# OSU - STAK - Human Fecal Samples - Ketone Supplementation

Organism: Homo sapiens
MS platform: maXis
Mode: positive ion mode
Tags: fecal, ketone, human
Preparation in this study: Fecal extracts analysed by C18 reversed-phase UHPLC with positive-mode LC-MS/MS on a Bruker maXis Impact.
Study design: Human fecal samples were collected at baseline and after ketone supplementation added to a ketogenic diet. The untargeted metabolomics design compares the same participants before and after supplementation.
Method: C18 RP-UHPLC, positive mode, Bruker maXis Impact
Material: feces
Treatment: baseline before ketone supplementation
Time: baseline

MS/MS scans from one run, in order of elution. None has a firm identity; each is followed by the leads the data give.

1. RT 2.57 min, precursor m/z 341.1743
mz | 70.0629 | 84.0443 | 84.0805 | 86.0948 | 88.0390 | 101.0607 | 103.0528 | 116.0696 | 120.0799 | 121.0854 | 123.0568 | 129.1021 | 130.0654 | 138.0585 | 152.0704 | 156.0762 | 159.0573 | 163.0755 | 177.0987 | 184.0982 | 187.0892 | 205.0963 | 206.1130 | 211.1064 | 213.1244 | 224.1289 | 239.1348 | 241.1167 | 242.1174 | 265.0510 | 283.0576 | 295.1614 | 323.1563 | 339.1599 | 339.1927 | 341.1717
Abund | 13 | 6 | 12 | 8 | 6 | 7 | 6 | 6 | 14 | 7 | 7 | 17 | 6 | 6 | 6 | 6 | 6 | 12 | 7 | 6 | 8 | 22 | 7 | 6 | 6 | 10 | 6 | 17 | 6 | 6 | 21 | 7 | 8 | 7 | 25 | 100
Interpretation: Fragments with one fitting formula: 156.0762 C6H10N3O2+, 130.0654 C9H8N+, 129.1021 C6H13N2O+, 121.0854 C5H13O3+, 120.0799 C8H10N+, 116.0696 C5H10NO2+, 88.0390 C3H6NO2+, 84.0805 C5H10N+, 84.0443 C4H6NO+.

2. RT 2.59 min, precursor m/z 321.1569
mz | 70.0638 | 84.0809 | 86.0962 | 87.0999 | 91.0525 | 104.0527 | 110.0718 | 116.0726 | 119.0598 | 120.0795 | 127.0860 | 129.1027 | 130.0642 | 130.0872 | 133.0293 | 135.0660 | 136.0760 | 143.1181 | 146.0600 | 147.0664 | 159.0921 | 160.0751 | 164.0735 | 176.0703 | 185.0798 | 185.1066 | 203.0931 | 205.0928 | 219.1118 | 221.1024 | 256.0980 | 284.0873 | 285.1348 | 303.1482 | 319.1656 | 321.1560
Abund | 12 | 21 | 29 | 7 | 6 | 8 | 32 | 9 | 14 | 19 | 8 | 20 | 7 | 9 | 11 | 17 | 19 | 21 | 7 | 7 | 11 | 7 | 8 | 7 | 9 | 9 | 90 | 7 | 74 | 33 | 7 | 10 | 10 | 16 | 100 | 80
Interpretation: Best ion formula, uncertain: C15H21N4O4+. Confidence 0.65.
Peaks: 321.1560 = precursor; 285.1348 = C15H17N4O2+ (loss of 2 H2O); 221.1024 = C10H13N4O2+; 219.1118 = C12H15N2O2+; 205.0928 = C6H13N4O4+; 203.0931 = C10H11N4O+; 185.1066 = C12H13N2+; 185.0798 = C9H13O4+; 176.0703 = C10H10NO2+; 160.0751 = C10H10NO+; 159.0921 = C10H11N2+; 147.0664 = C7H7N4+; 146.0600 = C9H8NO+; 143.1181 = C7H15N2O+; 136.0760 = C8H10NO+; 135.0660 = C6H7N4+; 130.0642 = C9H8N+; 129.1027 = C6H13N2O+; 127.0860 = C6H11N2O+; 119.0598 = C7H7N2+; 110.0718 = C5H8N3+; 86.0962 = C5H12N+; 84.0809 = C5H10N+

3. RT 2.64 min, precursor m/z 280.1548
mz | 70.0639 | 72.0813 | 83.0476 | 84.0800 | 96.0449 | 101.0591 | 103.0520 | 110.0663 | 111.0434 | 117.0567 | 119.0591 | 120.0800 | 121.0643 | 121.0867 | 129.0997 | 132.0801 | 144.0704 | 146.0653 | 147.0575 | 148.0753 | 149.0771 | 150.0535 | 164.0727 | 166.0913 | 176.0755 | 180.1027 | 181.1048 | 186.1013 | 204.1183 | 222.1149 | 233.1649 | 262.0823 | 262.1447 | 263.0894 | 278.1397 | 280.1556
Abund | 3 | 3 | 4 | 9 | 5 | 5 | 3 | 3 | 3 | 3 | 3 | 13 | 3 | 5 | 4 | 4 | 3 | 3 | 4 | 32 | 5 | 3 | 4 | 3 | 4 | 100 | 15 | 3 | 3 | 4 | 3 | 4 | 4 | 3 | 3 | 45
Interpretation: Ion formula C15H22NO4+; adduct and structure open.

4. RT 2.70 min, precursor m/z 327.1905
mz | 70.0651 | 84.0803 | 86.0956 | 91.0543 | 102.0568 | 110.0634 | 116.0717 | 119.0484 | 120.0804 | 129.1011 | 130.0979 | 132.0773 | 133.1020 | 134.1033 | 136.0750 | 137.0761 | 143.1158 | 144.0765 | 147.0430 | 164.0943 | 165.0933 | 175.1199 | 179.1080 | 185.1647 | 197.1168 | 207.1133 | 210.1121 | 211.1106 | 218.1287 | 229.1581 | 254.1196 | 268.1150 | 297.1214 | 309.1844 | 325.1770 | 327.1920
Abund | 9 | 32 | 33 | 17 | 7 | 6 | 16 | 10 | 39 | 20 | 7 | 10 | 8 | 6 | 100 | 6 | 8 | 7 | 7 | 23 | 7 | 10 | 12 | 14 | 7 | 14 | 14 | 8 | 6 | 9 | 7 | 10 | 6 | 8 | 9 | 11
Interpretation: Neutral losses: C3H9N to 268.1150. Fragments with one fitting formula: 120.0804 C8H10N+, 91.0543 C7H7+, 86.0956 C5H12N+, 84.0803 C5H10N+, 70.0651 C4H8N+.

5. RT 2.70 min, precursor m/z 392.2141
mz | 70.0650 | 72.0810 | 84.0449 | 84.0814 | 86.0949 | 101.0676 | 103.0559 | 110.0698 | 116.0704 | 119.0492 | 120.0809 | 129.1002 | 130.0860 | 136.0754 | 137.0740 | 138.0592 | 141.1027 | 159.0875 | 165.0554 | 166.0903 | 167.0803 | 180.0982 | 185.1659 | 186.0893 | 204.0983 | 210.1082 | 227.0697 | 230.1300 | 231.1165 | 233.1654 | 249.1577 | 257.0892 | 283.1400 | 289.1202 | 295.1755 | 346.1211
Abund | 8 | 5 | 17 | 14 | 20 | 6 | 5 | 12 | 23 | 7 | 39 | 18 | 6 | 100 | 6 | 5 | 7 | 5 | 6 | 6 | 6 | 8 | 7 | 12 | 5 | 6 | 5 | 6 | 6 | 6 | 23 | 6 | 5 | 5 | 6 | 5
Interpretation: Fragments with one fitting formula: 141.1027 C7H13N2O+, 120.0809 C8H10N+, 116.0704 C5H10NO2+, 84.0814 C5H10N+, 84.0449 C4H6NO+, 72.0810 C4H10N+, 70.0650 C4H8N+.

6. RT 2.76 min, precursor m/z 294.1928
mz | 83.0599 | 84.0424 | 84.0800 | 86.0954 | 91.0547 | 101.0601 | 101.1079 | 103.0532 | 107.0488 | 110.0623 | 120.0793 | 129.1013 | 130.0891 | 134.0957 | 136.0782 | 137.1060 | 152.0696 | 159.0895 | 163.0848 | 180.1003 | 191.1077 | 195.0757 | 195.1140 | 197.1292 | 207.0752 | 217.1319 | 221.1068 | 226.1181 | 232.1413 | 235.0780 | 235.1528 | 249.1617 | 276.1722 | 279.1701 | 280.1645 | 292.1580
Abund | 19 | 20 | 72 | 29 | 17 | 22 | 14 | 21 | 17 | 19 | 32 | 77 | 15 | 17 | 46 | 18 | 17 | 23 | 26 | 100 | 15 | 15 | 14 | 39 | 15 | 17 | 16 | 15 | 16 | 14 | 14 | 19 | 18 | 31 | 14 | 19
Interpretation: Fragments with one fitting formula: 134.0957 C9H12N+, 103.0532 C8H7+, 101.1079 C5H13N2+, 101.0601 C5H9O2+, 91.0547 C7H7+, 86.0954 C5H12N+, 84.0800 C5H10N+, 83.0599 C4H7N2+. Formula candidates: C14H24N5O2+, score 0.18.

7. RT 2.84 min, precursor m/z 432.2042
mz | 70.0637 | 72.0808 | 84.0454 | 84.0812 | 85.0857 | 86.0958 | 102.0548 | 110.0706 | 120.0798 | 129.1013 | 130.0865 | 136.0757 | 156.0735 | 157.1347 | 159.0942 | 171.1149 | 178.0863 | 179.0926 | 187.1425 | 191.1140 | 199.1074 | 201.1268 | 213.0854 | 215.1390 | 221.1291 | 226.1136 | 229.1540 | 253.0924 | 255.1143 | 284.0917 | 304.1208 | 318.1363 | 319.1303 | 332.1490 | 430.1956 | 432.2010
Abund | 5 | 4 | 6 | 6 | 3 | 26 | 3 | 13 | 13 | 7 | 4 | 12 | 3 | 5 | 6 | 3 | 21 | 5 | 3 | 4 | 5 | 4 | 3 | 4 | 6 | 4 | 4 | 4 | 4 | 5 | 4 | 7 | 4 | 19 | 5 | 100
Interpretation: Fragments with one fitting formula: 136.0757 C8H10NO+, 130.0865 C6H12NO2+, 120.0798 C8H10N+, 110.0706 C5H8N3+, 102.0548 C4H8NO2+, 86.0958 C5H12N+, 84.0812 C5H10N+, 72.0808 C4H10N+. Formula candidates: C24H26N5O3+, score 0.09.

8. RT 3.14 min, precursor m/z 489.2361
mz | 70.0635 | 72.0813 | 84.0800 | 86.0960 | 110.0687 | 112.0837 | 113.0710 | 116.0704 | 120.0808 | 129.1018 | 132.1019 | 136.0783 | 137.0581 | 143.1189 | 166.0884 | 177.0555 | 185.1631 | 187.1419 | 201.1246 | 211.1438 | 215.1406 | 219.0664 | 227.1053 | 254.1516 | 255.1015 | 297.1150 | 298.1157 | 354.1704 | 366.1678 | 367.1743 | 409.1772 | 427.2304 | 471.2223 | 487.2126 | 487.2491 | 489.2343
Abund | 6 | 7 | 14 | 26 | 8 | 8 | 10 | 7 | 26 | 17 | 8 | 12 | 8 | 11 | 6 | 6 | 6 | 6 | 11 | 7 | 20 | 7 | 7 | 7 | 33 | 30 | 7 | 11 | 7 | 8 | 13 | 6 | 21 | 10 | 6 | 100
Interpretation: Fragments with one fitting formula: 132.1019 C6H14NO2+, 120.0808 C8H10N+, 116.0704 C5H10NO2+, 113.0710 C5H9N2O+, 86.0960 C5H12N+, 84.0800 C5H10N+, 72.0813 C4H10N+.

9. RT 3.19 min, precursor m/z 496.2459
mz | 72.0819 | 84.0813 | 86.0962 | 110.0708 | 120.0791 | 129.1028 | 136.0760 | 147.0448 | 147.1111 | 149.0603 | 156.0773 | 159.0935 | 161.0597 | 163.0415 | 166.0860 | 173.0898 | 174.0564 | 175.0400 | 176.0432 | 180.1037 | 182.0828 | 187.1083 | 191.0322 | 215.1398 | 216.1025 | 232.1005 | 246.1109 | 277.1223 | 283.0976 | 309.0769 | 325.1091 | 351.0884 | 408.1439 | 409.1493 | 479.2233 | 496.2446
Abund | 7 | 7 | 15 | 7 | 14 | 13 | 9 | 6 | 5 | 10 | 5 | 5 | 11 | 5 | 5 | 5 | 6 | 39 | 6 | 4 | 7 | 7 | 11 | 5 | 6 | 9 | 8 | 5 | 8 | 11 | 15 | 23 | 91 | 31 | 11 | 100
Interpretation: Likely formula C27H33N3O6 ([M+H]+, ion C27H34N3O6+). Confidence 0.73.
Candidates for C27H33N3O6 [M+H]+, with the chance of each: COc1ccc2cc1Oc1cc(cc(OC)c1O)C=CC(=O)NCCCCNCCCNC(=O)C=C2 0.07; COc1cc2cc(OC)c1C=CC(=O)NCCCCNCCCNC(=O)C=Cc1ccc(O)c(c1)O2 0.04; COc1cc2ccc1Oc1cc(cc(OC)c1O)C=CC(=O)NCCCCNCCCNC(=O)C=C2 (in silico) 0.04; other 0.85
Peaks: 496.2446 = precursor; 408.1439 = C23H22NO6+ (loss of C4H12N2); 309.0769 = C18H13O5+; 283.0976 = C17H15O4+; 277.1223 = C19H17O2+; 246.1109 = C14H16NO3+; 216.1025 = C13H14NO2+; 215.1398 = C10H19N2O3+; 191.0322 = C8H5N3O3+•; 187.1083 = C8H15N2O3+; 166.0860 = C9H12NO2+; 161.0597 = C10H9O2+; 156.0773 = C6H10N3O2+; 149.0603 = C9H9O2+; 136.0760 = C8H10NO+; 129.1028 = C6H13N2O+; 110.0708 = C5H8N3+; 86.0962 = C5H12N+; 84.0813 = C5H10N+

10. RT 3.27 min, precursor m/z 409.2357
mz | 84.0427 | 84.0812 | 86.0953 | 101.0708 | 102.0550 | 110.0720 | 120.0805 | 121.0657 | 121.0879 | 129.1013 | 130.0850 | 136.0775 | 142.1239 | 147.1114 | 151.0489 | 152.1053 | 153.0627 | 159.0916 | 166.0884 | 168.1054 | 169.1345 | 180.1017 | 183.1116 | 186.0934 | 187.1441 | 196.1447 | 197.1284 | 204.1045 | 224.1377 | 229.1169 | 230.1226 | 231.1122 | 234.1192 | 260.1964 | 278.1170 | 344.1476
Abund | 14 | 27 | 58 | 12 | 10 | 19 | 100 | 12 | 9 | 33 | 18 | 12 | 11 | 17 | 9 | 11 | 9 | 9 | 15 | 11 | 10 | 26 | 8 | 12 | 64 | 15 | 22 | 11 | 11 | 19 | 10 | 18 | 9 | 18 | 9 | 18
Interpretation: Fragments with one fitting formula: 159.0916 C10H11N2+, 120.0805 C8H10N+, 102.0550 C4H8NO2+, 101.0708 C4H9N2O+, 84.0812 C5H10N+.

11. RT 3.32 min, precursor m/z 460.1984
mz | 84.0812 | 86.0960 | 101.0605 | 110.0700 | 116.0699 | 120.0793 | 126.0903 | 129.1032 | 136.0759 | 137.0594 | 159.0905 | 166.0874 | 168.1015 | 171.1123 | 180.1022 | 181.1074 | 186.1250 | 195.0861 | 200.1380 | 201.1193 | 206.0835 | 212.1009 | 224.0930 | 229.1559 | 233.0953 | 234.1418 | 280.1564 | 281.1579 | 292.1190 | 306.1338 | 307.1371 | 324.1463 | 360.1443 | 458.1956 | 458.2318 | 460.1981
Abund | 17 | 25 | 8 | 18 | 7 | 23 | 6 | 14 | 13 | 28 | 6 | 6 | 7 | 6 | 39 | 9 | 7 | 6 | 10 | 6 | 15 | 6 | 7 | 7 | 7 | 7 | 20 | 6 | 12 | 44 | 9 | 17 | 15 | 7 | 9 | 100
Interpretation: Fragments with one fitting formula: 159.0905 C10H11N2+, 136.0759 C8H10NO+, 116.0699 C5H10NO2+, 86.0960 C5H12N+, 84.0812 C5H10N+. Formula candidates: C25H26N5O4+, score 0.09.

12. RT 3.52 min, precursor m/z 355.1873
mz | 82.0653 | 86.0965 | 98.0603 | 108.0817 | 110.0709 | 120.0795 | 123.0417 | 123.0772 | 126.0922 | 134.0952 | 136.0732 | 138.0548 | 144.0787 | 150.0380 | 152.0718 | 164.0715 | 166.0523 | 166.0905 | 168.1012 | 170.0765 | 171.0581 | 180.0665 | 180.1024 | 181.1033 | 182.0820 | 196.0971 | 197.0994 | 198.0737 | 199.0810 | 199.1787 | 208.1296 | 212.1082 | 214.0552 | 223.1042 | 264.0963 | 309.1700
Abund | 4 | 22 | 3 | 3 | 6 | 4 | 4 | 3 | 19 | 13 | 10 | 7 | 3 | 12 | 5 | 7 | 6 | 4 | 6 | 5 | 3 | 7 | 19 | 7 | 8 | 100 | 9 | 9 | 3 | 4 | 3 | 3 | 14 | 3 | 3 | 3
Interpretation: Fragments with one fitting formula: 110.0709 C5H8N3+, 86.0965 C5H12N+.

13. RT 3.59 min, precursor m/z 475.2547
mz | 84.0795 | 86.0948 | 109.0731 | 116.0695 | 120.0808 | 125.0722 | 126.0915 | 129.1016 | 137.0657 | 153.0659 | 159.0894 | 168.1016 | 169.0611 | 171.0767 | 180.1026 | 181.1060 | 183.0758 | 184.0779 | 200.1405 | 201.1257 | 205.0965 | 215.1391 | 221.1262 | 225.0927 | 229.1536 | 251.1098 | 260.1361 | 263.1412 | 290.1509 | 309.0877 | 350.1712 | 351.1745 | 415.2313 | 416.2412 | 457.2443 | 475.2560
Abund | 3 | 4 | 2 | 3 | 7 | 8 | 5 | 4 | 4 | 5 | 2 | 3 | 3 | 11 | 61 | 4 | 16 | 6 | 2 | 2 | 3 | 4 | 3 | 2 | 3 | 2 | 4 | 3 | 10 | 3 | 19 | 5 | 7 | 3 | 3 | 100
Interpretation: Neutral losses: C2H4O2 to 415.2313. Fragments with one fitting formula: 126.0915 C7H12NO+, 120.0808 C8H10N+, 116.0695 C5H10NO2+.

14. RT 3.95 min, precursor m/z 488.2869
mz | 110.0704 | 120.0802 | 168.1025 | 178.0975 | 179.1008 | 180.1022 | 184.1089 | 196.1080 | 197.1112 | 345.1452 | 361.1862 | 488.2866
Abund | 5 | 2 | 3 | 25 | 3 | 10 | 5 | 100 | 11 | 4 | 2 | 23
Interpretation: Fragments with one fitting formula: 110.0704 C5H8N3+. Formula candidates: C25H38N5O5+, score 0.09.

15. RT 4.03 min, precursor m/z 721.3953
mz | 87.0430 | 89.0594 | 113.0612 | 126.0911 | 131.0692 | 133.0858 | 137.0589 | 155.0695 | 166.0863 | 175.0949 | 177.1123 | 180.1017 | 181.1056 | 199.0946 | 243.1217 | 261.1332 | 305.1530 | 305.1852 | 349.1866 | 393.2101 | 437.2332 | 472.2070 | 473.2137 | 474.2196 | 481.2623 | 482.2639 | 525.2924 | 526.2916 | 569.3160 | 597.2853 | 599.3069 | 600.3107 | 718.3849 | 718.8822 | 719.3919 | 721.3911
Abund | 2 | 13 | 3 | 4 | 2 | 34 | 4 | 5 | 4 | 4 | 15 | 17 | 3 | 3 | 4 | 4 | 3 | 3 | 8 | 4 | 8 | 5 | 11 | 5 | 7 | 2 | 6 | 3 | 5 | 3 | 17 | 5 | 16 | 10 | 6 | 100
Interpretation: Best ion formula, uncertain: C43H53N4O6+. Class: Ibogan-type alkaloids. Confidence 0.54.
Peaks: 721.3911 = precursor; 569.3160 = C39H41N2O2+; 525.2924 = C30H41N2O6+; 481.2623 = C35H33N2+; 474.2196 = C33H30O3+•; 472.2070 = C27H28N4O4+•; 393.2101 = C28H27NO+•; 349.1866 = C17H25N4O4+; 305.1852 = C17H25N2O3+; 305.1530 = C21H21O2+; 243.1217 = C12H19O5+; 180.1017 = C10H14NO2+; 166.0863 = C9H12NO2+; 155.0695 = C8H11O3+; 137.0589 = C8H9O2+; 131.0692 = C6H11O3+; 126.0911 = C7H12NO+; 87.0430 = C4H7O2+

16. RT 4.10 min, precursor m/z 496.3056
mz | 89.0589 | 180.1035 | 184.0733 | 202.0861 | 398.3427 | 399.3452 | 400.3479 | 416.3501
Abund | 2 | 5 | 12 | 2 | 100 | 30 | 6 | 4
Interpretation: Best ion formula, uncertain: C27H46NO5S+. Class: Steroids and steroid derivatives. Confidence 0.52.
Peaks: 398.3427 = C27H44NO+ (loss of H2O4S); 184.0733 = C9H12O4+•
